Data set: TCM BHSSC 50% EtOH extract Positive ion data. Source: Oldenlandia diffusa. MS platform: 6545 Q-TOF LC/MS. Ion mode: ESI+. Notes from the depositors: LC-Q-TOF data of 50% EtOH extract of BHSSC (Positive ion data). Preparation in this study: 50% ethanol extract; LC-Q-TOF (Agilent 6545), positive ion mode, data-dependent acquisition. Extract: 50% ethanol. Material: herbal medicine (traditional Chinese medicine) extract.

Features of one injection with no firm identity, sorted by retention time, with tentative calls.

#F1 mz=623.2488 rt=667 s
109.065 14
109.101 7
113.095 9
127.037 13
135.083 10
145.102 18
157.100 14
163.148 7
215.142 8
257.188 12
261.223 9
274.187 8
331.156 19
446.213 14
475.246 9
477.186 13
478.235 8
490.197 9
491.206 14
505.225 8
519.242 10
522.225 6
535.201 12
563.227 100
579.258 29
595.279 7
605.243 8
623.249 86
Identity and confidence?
Precursor loses CO2 to 579.258, C2H4O2 to 563.227, C5H8O4 to 491.206, C6H10O4 to 477.186. Small ions: 163.148 C12H19+, 145.102 C11H13+, 109.101 C8H13+.

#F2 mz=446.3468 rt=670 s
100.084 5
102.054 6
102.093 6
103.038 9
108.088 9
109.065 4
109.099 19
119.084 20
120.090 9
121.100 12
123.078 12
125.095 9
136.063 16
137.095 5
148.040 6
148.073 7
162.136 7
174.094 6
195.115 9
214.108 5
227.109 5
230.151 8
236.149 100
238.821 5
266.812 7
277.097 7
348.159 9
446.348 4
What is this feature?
Small ions: 103.038 C4H7O3+, 102.054 C4H8NO2+.

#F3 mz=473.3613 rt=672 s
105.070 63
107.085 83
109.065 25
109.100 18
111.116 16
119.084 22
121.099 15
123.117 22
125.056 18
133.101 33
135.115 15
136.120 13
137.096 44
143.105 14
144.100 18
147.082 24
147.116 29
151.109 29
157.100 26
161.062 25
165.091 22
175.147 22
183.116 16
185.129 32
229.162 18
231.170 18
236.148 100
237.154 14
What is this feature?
Tentative composition C30H49O4+.
Peak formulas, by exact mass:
  105.070 C8H9+
  107.085 C8H11+
  109.065 C7H9O+
  109.100 C8H13+
  111.116 C8H15+
  119.084 C9H11+
  123.117 C9H15+
  137.096 C9H13O+
  143.105 C8H15O2+
  147.116 C11H15+
  157.100 C12H13+
  165.091 C10H13O2+
  175.147 C13H19+
  183.116 C14H15+

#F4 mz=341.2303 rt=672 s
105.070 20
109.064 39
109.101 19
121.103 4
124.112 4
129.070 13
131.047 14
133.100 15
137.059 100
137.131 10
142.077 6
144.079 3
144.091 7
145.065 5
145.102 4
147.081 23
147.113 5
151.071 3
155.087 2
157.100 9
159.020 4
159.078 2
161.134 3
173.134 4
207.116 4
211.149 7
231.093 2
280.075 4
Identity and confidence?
Tentative composition C19H33O5+. Another ion of the same compound would help confirm this.
Peak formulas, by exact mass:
  105.070 C8H9+
  109.064 C7H9O+
  109.101 C8H13+
  129.070 C10H9+
  131.047 C9H7O+
  137.059 C8H9O2+
  137.131 C10H17+
  145.065 C10H9O+
  157.100 C12H13+
  211.149 C16H19+

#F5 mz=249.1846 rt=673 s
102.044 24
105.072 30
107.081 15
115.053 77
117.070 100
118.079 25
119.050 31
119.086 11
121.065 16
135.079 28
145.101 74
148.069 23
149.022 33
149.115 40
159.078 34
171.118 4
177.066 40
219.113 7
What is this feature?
Tentative composition C16H25O2+.
Peak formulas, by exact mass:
  115.053 C9H7+
  117.070 C9H9+
  119.050 C8H7O+
  119.086 C9H11+
  121.065 C8H9O+
  135.079 C9H11O+
  145.101 C11H13+

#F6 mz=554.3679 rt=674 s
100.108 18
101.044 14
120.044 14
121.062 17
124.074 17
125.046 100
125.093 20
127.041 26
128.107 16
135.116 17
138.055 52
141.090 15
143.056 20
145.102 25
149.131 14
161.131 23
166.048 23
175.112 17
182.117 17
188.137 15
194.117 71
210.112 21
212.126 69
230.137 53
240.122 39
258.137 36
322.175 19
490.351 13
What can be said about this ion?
Precursor loses CH2O2 + H2O to 490.351. Small ions: 145.102 C11H13+.

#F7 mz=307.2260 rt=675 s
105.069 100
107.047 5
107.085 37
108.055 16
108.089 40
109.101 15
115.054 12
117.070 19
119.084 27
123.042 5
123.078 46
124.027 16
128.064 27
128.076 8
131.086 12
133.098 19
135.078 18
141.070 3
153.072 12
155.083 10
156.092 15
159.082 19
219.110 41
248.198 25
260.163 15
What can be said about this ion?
Tentative composition C19H31O3+. Much of the strong signal is not assigned to this ion.

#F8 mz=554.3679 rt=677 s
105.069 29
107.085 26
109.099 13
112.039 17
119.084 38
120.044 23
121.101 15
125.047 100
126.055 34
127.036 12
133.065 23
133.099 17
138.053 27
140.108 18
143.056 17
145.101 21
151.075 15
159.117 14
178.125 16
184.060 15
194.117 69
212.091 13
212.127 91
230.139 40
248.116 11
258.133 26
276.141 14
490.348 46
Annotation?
Precursor loses CH2O2 + H2O to 490.348. Small ions: 159.117 C12H15+, 145.101 C11H13+, 107.085 C8H11+, 105.069 C8H9+.

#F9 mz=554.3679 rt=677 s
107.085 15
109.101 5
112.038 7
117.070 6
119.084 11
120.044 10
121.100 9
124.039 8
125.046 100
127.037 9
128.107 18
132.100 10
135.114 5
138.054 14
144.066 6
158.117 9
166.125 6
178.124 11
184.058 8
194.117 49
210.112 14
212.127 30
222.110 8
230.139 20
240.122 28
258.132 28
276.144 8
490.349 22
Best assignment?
Precursor loses CH2O2 + H2O to 490.349. Small ions: 117.070 C9H9+, 109.101 C8H13+, 107.085 C8H11+.

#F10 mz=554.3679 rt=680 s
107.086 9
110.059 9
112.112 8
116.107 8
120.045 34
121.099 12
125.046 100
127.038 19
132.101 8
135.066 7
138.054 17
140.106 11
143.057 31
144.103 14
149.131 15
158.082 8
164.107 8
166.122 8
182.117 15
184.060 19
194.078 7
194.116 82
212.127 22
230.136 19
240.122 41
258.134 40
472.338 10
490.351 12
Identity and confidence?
Tentative composition C30H52NO8+. This spectrum alone may not be enough to confirm it.
Peak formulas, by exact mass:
  107.086 C8H11+
  110.059 C6H8NO+
  112.112 C7H14N+
  116.107 C6H14NO+
  120.045 C7H6NO+
  127.038 C6H7O3+
  132.101 C6H14NO2+
  138.054 C7H8NO2+
  140.106 C8H14NO+
  144.103 C7H14NO2+
  149.131 C11H17+
  158.082 C7H12NO3+
  164.107 C10H14NO+
  166.122 C10H16NO+
  182.117 C10H16NO2+
  184.060 C8H10NO4+
  194.116 C11H16NO2+
  212.127 C11H18NO3+
  230.136 C11H20NO4+
  240.122 C12H18NO4+
  258.134 C12H20NO5+
  490.351 C29H48NO5+ (CH2O2 + H2O lost)

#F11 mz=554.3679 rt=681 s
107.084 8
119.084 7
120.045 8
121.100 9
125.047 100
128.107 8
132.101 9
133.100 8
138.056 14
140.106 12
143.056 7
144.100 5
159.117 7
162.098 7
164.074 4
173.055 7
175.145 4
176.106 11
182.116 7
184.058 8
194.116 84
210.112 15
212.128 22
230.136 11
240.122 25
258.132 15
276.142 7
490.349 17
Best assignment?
Precursor loses CH2O2 + H2O to 490.349. Small ions: 159.117 C12H15+.

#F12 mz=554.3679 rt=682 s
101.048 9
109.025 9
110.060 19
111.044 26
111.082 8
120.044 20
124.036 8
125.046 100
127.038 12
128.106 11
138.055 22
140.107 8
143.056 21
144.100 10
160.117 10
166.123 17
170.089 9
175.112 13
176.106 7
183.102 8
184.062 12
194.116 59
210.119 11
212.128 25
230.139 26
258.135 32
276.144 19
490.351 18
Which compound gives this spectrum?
Precursor loses CH2O2 + H2O to 490.351. Small ions: 166.123 C10H16NO+.

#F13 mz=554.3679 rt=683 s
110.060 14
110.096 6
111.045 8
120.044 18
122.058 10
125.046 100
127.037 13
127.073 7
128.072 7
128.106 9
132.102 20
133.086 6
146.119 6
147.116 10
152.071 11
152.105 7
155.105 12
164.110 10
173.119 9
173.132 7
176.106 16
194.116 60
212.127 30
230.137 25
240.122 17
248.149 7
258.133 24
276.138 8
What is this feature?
Small ions: 173.132 C13H17+, 128.072 C6H10NO2+, 110.096 C7H12N+.

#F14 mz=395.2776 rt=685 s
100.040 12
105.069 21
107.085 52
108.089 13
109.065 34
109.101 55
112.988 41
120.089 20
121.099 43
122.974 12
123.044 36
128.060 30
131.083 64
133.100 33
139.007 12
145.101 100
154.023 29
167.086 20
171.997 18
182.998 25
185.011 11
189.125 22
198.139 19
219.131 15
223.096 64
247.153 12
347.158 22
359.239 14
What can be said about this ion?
Tentative composition C23H39O5+.
Peak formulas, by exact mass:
  105.069 C8H9+
  107.085 C8H11+
  109.065 C7H9O+
  109.101 C8H13+
  123.044 C7H7O2+
  145.101 C11H13+
  167.086 C13H11+
  223.096 C12H15O4+
  247.153 C12H23O5+
Candidates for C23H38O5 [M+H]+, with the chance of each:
  Gemeprost, CCCCC(C)(C)C(O)C=CC1C(O)CC(=O)C1CCCCC=CC(=O)OC (0.31)
  Butaprost (free acid), CCCC1(C(O)CC=CC2C(O)CC(=O)C2CCCCCCC(=O)O)CCC1 (0.04)
  something else (0.65)

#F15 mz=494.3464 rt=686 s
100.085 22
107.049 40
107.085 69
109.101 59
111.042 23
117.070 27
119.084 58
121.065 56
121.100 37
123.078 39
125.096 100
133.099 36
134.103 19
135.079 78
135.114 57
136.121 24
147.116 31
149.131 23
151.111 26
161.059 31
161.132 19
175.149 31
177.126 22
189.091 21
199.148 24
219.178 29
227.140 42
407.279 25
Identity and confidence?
Tentative composition C28H48NO6+.
Peak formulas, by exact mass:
  107.049 C7H7O+
  107.085 C8H11+
  109.101 C8H13+
  117.070 C9H9+
  119.084 C9H11+
  121.065 C8H9O+
  125.096 C8H13O+
  135.079 C9H11O+
  147.116 C11H15+
  149.131 C11H17+
  151.111 C10H15O+
  161.059 C10H9O2+
  161.132 C12H17+
  175.149 C13H19+
  177.126 C12H17O+
  189.091 C12H13O2+
  199.148 C15H19+
  407.279 C24H39O5+ (C4H9NO lost)

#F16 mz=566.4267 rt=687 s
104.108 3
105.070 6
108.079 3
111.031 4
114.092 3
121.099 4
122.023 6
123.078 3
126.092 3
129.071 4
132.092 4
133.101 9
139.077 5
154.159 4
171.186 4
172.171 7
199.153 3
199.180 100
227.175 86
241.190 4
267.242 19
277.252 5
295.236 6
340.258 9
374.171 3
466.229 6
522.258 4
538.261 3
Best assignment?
Tentative composition C30H56N5O5+. Class: Carboxylic acids and derivatives.
Peak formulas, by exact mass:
  105.070 C8H9+
  122.023 C6H4NO2+
  171.186 C10H23N2+
  199.180 C11H23N2O+
  227.175 C12H23N2O2+
  241.190 C13H25N2O2+
  267.242 C16H31N2O+
  277.252 C19H33O+
  295.236 C17H31N2O2+
  340.258 C18H34N3O3+
Candidates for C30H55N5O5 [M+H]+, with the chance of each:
  Cyclo-(L-Ile-Leu-Leu-Leu-Leu), CCC(C)C1NC(=O)C(CC(C)C)NC(=O)C(CC(C)C)NC(=O)C(CC(C)C)NC(=O)C(CC(C)C)NC1=O (0.12)
  CC(C)CC1NC(=O)C(CC(C)C)NC(=O)C(CC(C)C)NC(=O)C(CC(C)C)NC(=O)C(CC(C)C)NC1=O (0.10)
  Clavatustide C, CCC(C)C1NC(=O)C(CC(C)C)NC(=O)C(CC(C)C)NC(=O)C(CC(C)C)NC(=O)C(C(C)CC)NC1=O (0.07)
  Viscumamide, CCC(C)C1NC(=O)C(CC(C)C)NC(=O)C(C(C)CC)NC(=O)C(CC(C)C)NC(=O)C(CC(C)C)NC1=O (0.05)
  CCC(C)C1NC(=O)C(C(C)C)NC(=O)C(CC(C)C)N(C)C(=O)C(C(C)C)NC(=O)C(C(C)CC)N(C)C1=O (in silico) (0.04)
  something else (0.62)

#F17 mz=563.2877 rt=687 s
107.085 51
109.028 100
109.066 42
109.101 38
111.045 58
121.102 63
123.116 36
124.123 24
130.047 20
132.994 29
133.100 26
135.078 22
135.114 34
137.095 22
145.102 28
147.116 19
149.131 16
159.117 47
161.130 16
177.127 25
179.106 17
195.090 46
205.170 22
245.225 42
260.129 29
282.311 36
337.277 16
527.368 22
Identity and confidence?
Small ions: 159.117 C12H15+, 145.102 C11H13+, 123.116 C9H15+, 109.101 C8H13+.

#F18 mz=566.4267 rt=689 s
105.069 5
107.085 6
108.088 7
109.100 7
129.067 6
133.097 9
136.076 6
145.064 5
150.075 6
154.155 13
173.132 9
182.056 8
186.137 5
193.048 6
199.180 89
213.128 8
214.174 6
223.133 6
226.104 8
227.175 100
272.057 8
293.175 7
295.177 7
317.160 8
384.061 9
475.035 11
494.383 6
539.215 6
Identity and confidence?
Small ions: 173.132 C13H17+, 105.069 C8H9+.

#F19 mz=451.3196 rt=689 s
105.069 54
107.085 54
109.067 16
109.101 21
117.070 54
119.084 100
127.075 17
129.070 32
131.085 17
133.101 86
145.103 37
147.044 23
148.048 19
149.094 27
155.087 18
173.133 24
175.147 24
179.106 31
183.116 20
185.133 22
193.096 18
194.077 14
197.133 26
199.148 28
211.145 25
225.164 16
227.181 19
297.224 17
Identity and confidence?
Tentative composition C23H48O6P+. Another ion of the same compound would help confirm this.
Peak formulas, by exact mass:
  105.069 C8H9+
  107.085 C8H11+
  109.101 C8H13+
  117.070 C9H9+
  119.084 C9H11+
  127.075 C7H11O2+
  129.070 C10H9+
  131.085 C10H11+
  147.044 C9H7O2+
  173.133 C13H17+
  175.147 C13H19+
  179.106 C11H15O2+
  183.116 C14H15+
  185.133 C14H17+
  197.133 C15H17+
  199.148 C15H19+
  211.145 C9H24O3P+
  225.164 C17H21+
